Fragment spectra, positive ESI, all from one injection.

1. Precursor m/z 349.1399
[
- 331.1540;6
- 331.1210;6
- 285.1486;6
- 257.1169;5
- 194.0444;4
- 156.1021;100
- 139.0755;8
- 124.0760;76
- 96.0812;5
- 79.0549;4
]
Tentative formulas, best first: C17H21N2O6+ (66% of fragment height). Fragments with one fitting formula: 156.1021 C8H14NO2+, 124.0760 C7H10NO+, 96.0812 C6H10N+. RT = 290 s

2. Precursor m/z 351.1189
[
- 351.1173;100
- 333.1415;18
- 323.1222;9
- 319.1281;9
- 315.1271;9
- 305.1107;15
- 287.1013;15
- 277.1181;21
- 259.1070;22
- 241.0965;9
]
No annotation. RT = 228 s

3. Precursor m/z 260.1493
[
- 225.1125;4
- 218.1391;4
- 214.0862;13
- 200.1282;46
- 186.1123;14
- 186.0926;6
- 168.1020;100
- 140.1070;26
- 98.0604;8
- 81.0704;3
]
Likely formula C12H21NO5 ([M+H]+, ion C12H22NO5+). Estimated probability 0.85. RT = 275 s.
Fragment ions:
- 98.0604 = C5H8NO+
- 140.1070 = C8H14NO+
- 168.1020 = C9H14NO2+ loss of C3H8O3
- 186.1123 = C9H16NO3+ loss of C3H6O2
- 200.1282 = C10H18NO3+ loss of C2H4O2

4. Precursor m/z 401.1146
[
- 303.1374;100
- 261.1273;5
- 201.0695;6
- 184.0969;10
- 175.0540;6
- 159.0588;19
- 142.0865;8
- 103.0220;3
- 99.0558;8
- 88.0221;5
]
[M+H]+ of C13H25N2O8PS, probably S-acetylphosphopantotheine, CC(=O)SCCNC(=O)CCNC(=O)C(O)C(C)(C)COP(=O)(O)O. Class: Carboxylic acids and derivatives. Estimated probability 0.70. RT = 163 s.
Fragment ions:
- 88.0221 = C3H6NS+
- 99.0558 = C4H7N2O+
- 142.0865 = C7H12NO2+
- 159.0588 = C6H11N2OS+
- 175.0540 = C6H11N2O2S+
- 184.0969 = C9H14NO3+
- 201.0695 = C8H13N2O2S+
- 261.1273 = C11H21N2O3S+
- 303.1374 = C13H23N2O4S+ (piece *CC(C)(C)C(O)C(=O)NCCC(=O)NCCSC(C)=O)
Ranked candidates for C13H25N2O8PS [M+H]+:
- S-acetylphosphopantotheine, CC(=O)SCCNC(=O)CCNC(=O)C(O)C(C)(C)COP(=O)(O)O, p=70%
- other, p=30%

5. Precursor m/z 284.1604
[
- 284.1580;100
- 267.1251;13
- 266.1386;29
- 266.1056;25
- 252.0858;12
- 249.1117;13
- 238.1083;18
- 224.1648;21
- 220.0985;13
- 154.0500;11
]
Fragments with one fitting formula: 154.0500 C7H8NO3+. RT = 213 s

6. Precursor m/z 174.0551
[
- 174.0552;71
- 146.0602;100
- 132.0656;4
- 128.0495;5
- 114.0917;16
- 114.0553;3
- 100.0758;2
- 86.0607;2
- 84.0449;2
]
Likely formula C10H7NO2 ([M+H]+, ion C10H8NO2+). Estimated probability 0.83. RT = 172 s.
Fragment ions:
- 128.0495 = C9H6N+ loss of CH2O2
- 146.0602 = C9H8NO+ loss of CO
- 174.0552 = C10H8NO2+ precursor
Ranked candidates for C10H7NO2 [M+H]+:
- 2-quinolinecarboxylic acid, O=C(O)c1ccc2ccccc2n1, p=49%
- other, p=51%

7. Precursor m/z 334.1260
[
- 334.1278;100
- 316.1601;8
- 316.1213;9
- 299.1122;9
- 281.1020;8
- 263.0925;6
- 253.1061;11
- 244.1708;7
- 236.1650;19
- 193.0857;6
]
Ion formula probably C15H21NNaO6+. Estimated probability 0.69. RT = 203 s.
Fragment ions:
- 193.0857 = C11H13O3+
- 253.1061 = C11H18NaO5+ loss of C4H3NO
- 263.0925 = C14H15O5+ loss of CH6NNaO
- 281.1020 = C14H17O6+ loss of CH4NNa
- 334.1278 = C15H21NNaO6+ precursor

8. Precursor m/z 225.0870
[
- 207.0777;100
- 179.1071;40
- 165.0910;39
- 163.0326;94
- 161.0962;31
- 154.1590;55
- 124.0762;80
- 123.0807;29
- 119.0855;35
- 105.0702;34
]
Likely formula C10H12N2O4 ([M+H]+, ion C10H13N2O4+). Estimated probability 0.76. RT = 182 s.
Fragment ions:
- 105.0702 = C8H9+
- 119.0855 = C9H11+
- 123.0807 = C8H11O+
- 124.0762 = C7H10NO+
- 207.0777 = C10H11N2O3+ loss of H2O

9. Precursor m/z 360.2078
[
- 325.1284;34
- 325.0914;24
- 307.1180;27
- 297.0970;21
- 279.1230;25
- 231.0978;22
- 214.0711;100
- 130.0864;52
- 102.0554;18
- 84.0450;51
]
Fragments with one fitting formula: 130.0864 C6H12NO2+, 102.0554 C4H8NO2+, 84.0450 C4H6NO+. Possible markers: 84.0450 (glutamate or glutamine fragment). RT = 221 s

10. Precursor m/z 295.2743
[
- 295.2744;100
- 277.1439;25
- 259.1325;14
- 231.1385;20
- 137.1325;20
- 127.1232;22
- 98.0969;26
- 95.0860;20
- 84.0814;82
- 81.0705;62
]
Ion formula probably C18H35N2O+. Estimated probability 0.79. RT = 319 s.
Fragment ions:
- 81.0705 = C6H9+
- 84.0814 = C5H10N+
- 95.0860 = C7H11+
- 98.0969 = C6H12N+
- 127.1232 = C7H15N2+
- 137.1325 = C10H17+
- 295.2744 = C18H35N2O+ precursor

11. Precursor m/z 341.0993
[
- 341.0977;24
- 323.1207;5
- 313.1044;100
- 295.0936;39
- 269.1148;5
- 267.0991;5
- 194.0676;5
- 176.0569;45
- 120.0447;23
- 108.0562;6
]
[M+H]+ of C15H12N6O4; best candidate, uncertain: Nc1nc2ncc(CN(C=O)c3ccc(C(=O)O)cc3)nc2c(=O)[nH]1. Estimated probability 0.53. RT = 189 s.
Fragment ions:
- 108.0562 = C5H6N3+
- 120.0447 = C7H6NO+
- 176.0569 = C7H6N5O+
- 194.0676 = C7H8N5O2+
- 267.0991 = C13H11N6O+ loss of C2H2O3
- 269.1148 = C13H13N6O+ loss of C2O3
- 313.1044 = C14H13N6O3+ loss of CO
- 341.0977 = C15H13N6O4+ precursor
Ranked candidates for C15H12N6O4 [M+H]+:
- Nc1nc2ncc(CN(C=O)c3ccc(C(=O)O)cc3)nc2c(=O)[nH]1, p=53%
- Nc1nc2ncc(CNc3ccc(C(=O)C(=O)O)cc3)nc2c(=O)[nH]1, p=5%
- other, p=42%

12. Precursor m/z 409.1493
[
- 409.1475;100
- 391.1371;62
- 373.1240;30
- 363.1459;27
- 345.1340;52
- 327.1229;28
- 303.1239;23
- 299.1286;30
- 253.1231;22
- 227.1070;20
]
Mass differences fit CH2O2 to 363.1459, CH2O2 + H2O to 345.1340. RT = 280 s

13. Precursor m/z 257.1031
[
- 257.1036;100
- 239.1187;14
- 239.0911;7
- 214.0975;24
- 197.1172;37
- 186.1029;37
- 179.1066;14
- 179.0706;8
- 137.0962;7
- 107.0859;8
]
Ion formula probably C13H13N4O2+. RT = 272 s

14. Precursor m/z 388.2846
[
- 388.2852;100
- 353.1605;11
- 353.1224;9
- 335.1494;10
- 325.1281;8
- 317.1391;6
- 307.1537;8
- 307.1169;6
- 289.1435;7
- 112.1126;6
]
Fragments with one fitting formula: 112.1126 C7H14N+. RT = 329 s

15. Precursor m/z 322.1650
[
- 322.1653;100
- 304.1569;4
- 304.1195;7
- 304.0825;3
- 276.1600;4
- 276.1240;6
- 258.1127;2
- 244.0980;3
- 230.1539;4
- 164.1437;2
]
Likely formula C17H23NO5 ([M+H]+, ion C17H24NO5+). Estimated probability 0.85. RT = 199 s.
Fragment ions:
- 164.1437 = C11H18N+
- 230.1539 = C15H20NO+ loss of C2H4O4
- 244.0980 = C14H14NO3+ loss of C3H10O2
- 258.1127 = C15H16NO3+ loss of C2H8O2
- 276.1240 = C15H18NO4+ loss of C2H6O
- 276.1600 = C16H22NO3+ loss of CH2O2
- 322.1653 = C17H24NO5+ precursor

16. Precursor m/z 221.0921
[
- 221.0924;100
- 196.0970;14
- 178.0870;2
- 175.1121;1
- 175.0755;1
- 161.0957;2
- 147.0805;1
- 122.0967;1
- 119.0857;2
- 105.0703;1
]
Ion formula probably C11H13N2O3+. RT = 174 s

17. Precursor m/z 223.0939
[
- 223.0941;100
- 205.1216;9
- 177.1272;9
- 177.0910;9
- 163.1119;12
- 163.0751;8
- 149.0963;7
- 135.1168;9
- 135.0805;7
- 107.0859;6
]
Ion formula probably C10H16NaO4+. Estimated probability 0.55. RT = 263 s.
Fragment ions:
- 107.0859 = C8H11+
- 135.0805 = C9H11O+ loss of CH5NaO3
- 149.0963 = C10H13O+ loss of H3NaO3
- 163.0751 = C10H11O2+ loss of H5NaO2
- 223.0941 = C10H16NaO4+ precursor

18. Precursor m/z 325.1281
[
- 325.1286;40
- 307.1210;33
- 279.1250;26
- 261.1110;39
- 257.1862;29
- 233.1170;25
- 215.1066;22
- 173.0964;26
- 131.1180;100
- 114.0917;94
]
Likely formula C16H20O7 ([M+H]+, ion C16H21O7+). RT = 255 s

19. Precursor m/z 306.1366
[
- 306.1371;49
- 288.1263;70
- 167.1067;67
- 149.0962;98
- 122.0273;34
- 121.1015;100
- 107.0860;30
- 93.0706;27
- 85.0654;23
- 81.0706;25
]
Likely formula C13H23NO5S ([M+H]+, ion C13H24NO5S+). Estimated probability 0.78. RT = 198 s.
Fragment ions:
- 81.0706 = C6H9+
- 85.0654 = C5H9O+
- 93.0706 = C7H9+
- 107.0860 = C8H11+
- 121.1015 = C9H13+
- 122.0273 = C3H8NO2S+
- 149.0962 = C10H13O+
- 167.1067 = C10H15O2+
- 306.1371 = C13H24NO5S+ precursor

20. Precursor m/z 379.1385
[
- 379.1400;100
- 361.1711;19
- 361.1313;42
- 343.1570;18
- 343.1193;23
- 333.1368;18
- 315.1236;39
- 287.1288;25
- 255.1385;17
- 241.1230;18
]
Ion formula C19H23O8+; adduct and structure open. Estimated probability 0.98. RT = 270 s.
Fragment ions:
- 241.1230 = C16H17O2+
- 255.1385 = C17H19O2+
- 287.1288 = C17H19O4+ loss of C2H4O4
- 315.1236 = C18H19O5+ loss of CH2O2 + H2O
- 343.1193 = C19H19O6+ loss of 2 H2O
- 379.1400 = C19H23O8+ precursor

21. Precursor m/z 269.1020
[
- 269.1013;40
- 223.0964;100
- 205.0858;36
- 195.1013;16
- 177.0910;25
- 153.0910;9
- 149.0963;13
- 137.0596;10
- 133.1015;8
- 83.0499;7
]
Likely formula C13H16O6 ([M+H]+, ion C13H17O6+). Estimated probability 0.87. RT = 217 s.
Fragment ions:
- 83.0499 = C5H7O+
- 133.1015 = C10H13+
- 137.0596 = C8H9O2+
- 149.0963 = C10H13O+
- 153.0910 = C9H13O2+
- 177.0910 = C11H13O2+ loss of C2H4O4
- 195.1013 = C11H15O3+ loss of C2H2O3
- 205.0858 = C12H13O3+ loss of CH2O2 + H2O
- 223.0964 = C12H15O4+ loss of CH2O2
- 269.1013 = C13H17O6+ precursor

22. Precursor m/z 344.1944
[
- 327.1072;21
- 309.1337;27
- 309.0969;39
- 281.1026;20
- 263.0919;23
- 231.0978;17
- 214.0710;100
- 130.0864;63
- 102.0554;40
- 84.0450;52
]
Fragments with one fitting formula: 130.0864 C6H12NO2+, 102.0554 C4H8NO2+, 84.0450 C4H6NO+. Possible markers: 84.0450 (glutamate or glutamine fragment). RT = 223 s

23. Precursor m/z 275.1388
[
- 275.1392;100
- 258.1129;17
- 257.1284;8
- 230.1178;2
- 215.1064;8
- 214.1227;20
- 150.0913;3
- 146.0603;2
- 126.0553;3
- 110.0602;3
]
Ion formula probably C15H19N2O3+. Another ion of the same compound would help confirm this. Estimated probability 0.85. RT = 231 s.
Fragment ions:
- 110.0602 = C6H8NO+
- 126.0553 = C6H8NO2+
- 146.0603 = C9H8NO+
- 150.0913 = C9H12NO+
- 214.1227 = C14H16NO+ loss of CH3NO2
- 215.1064 = C14H15O2+ loss of CH4N2O
- 230.1178 = C14H16NO2+ loss of CH3NO
- 257.1284 = C15H17N2O2+ loss of H2O
- 258.1129 = C15H16NO3+ loss of NH3
- 275.1392 = C15H19N2O3+ precursor

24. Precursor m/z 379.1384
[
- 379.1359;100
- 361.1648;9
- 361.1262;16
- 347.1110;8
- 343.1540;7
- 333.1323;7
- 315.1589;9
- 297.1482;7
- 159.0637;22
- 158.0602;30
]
Unassigned. RT = 315 s

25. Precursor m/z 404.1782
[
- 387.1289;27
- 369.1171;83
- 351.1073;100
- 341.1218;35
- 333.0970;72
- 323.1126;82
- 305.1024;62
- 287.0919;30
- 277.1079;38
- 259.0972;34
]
Likely metal adduct ion. Estimated probability 0.65. RT = 184 s

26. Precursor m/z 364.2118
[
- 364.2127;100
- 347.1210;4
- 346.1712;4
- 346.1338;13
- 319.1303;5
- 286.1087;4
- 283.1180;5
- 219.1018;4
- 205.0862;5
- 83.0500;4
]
Ion formula probably C20H30NO5+. A better scan would help confirm this. RT = 195 s

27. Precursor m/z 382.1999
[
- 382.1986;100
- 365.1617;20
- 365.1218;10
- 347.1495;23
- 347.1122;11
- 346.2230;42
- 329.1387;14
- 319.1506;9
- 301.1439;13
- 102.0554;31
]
Probably not a sample metabolite as such: calcium adduct ion, CaC15H33N3O4Na+. Estimated probability 0.56. RT = 293 s

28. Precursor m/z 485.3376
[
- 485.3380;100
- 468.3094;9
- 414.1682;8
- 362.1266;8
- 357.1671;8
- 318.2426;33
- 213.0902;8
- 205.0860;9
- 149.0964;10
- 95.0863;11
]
Ion formula probably C29H45N2O4+. Estimated probability 0.60. RT = 288 s.
Fragment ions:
- 95.0863 = C7H11+
- 149.0964 = C10H13O+
- 205.0860 = C12H13O3+
- 485.3380 = C29H45N2O4+ precursor

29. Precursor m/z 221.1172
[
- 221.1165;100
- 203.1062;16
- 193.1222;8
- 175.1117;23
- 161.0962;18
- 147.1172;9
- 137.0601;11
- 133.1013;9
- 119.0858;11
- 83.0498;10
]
Likely formula C13H16O3 ([M+H]+, ion C13H17O3+). Estimated probability 0.74. RT = 330 s.
Fragment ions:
- 83.0498 = C5H7O+
- 119.0858 = C9H11+
- 133.1013 = C10H13+ loss of C3H4O3
- 137.0601 = C8H9O2+ loss of C5H8O
- 147.1172 = C11H15+ loss of C2H2O3
- 161.0962 = C11H13O+ loss of C2H4O2
- 175.1117 = C12H15O+ loss of CH2O2
- 193.1222 = C12H17O2+ loss of CO
- 221.1165 = C13H17O3+ precursor

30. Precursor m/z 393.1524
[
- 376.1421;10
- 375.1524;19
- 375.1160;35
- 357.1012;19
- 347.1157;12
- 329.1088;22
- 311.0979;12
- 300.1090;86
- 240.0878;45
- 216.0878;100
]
Unknown. RT = 215 s

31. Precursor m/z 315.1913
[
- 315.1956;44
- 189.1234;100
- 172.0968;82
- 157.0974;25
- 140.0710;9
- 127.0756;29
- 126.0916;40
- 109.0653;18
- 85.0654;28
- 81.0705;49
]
Tentative formulas, best first: C15H27N2O5+ (95% of fragment height). If right, neutral C15H26N2O5, [M+H]+. Assuming C15H27N2O5+: fragments: 189.1234 C8H17N2O3+, 172.0968 C8H14NO3+, 157.0974 C7H13N2O2+, 140.0710 C7H10NO2+, 127.0756 C7H11O2+, 126.0916 C7H12NO+, 109.0653 C7H9O+, 85.0654 C5H9O+, 81.0705 C6H9+. RT = 168 s

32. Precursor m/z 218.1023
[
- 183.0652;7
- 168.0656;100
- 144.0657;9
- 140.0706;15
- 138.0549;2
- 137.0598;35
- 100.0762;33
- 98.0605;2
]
Likely formula C9H15NO5 ([M+H]+, ion C9H16NO5+). Estimated probability 0.86. RT = 163 s.
Fragment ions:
- 100.0762 = C5H10NO+
- 137.0598 = C8H9O2+ loss of CH7NO3
- 140.0706 = C7H10NO2+ loss of C2H6O3
- 144.0657 = C6H10NO3+ loss of C3H6O2
- 168.0656 = C8H10NO3+ loss of CH6O2
- 183.0652 = C9H11O4+ loss of H2O + NH3

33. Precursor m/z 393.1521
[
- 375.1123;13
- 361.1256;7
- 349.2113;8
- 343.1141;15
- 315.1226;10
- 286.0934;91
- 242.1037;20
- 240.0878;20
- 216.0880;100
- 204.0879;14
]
Ion formula probably C16H21N6O6+. Estimated probability 0.61. RT = 178 s.
Fragment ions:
- 240.0878 = C11H14NO5+
- 286.0934 = C13H12N5O3+
- 361.1256 = C15H17N6O5+ loss of CH4O
Ranked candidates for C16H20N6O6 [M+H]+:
- COC(=O)NC(C(=O)OC)C(O)Cc1c(C)nc2n(C)c3nc[nH]c3c(=O)n12, p=25%
- COC(Cc1c(C)nc2n(C)c3nc[nH]c3c(=O)n12)C(NC(=O)CO)C(=O)O (in silico), p=3%
- other, p=72%

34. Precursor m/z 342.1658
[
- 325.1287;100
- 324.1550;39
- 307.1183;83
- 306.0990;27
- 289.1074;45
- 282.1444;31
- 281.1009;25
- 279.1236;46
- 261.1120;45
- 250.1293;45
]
Tentative formulas, best first: C15H24N3O6+ (74% of fragment height). If right, neutral C15H23N3O6, [M+H]+. RT = 245 s

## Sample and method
Source given for the study: environmental samples
MS platform: Q Exactive
Study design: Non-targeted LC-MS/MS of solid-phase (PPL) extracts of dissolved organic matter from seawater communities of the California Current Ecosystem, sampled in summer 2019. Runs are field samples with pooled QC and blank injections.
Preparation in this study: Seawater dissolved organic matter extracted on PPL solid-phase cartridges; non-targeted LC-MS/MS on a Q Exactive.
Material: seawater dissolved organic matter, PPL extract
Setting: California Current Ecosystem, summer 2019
Extract: PPL solid-phase extraction
Dataset: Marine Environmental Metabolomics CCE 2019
